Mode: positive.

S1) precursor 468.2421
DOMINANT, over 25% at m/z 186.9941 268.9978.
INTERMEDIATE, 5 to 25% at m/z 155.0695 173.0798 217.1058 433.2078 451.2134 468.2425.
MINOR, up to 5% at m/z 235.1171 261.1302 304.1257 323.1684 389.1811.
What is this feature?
Tentative composition C20H38NO11+. Another ion of the same compound would help confirm this. Elutes at 0.4 min.

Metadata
Sample origin: Rattus norvegicus
Preparation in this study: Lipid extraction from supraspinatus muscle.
Time: 60 days after surgery
Setting: right shoulder
Health: rotator cuff tear
Material: supraspinatus muscle
Study: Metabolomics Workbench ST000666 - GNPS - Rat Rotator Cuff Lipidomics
